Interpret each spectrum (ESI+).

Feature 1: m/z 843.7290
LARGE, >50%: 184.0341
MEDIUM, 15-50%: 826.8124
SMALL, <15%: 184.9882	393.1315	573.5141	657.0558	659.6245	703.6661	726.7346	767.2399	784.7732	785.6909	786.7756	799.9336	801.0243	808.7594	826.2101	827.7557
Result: Ion formula probably C49H100N2O6P+. Some main peaks are unassigned, so the spectrum may be mixed. Eluted at 79.5 min.

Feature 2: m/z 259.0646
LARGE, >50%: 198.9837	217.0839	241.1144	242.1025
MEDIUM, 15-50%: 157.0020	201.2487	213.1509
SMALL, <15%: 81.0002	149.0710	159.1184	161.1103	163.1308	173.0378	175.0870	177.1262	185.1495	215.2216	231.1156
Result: No annotation. Eluted at 81.3 min.

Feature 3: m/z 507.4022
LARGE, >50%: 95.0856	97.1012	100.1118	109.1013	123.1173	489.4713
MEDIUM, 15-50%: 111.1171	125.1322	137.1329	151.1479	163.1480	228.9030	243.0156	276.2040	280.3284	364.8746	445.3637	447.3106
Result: Low-mass fragments fit 163.1480 C12H19+, 151.1479 C11H19+, 137.1329 C10H17+, 125.1322 C9H17+, 123.1173 C9H15+, 111.1171 C8H15+, 109.1013 C8H13+, 100.1118 C6H14N+, 97.1012 C7H13+, 95.0856 C7H11+. Eluted at 82.4 min.

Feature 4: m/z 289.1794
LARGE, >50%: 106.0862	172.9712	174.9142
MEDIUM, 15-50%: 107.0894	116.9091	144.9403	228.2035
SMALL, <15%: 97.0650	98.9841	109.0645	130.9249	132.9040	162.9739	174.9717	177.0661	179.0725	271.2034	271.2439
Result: Ion formula probably C18H25O3+. The call may need more than this one scan. Some main peaks are unassigned, so the spectrum may be mixed. Eluted at 82.8 min.

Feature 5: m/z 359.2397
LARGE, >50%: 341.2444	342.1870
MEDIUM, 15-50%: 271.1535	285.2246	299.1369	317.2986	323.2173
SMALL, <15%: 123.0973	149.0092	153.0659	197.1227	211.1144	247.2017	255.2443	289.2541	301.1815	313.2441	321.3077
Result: Low-mass fragments fit 153.0659 C7H9N2O2+. Eluted at 83.0 min.

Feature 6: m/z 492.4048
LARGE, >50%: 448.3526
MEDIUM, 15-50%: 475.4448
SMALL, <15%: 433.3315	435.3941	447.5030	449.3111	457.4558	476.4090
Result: Candidate ion formulas, none certain: C30H54NO4+, score 0.35. Eluted at 84.4 min.

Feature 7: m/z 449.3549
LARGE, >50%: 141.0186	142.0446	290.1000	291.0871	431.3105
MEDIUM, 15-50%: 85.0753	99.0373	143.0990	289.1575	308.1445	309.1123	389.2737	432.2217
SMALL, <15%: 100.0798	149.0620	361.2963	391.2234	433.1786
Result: Low-mass fragments fit 141.0186 C6H5O4+, 85.0753 C4H9N2+. Eluted at 84.4 min.

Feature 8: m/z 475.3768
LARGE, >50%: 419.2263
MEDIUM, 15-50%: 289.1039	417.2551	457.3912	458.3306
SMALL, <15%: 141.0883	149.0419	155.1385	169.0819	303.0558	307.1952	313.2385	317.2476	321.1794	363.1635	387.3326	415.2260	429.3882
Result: Ion formula probably C30H51O4+. Some main peaks are unassigned, so the spectrum may be mixed. Eluted at 84.6 min.

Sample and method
Sample origin: Mus musculus
MS platform: LTQ Orbitrap Velos Pro
Material: lung
Time: 2 days
Method: lipidomics LC-MS/MS positive mode, LTQ Orbitrap Velos Pro
Data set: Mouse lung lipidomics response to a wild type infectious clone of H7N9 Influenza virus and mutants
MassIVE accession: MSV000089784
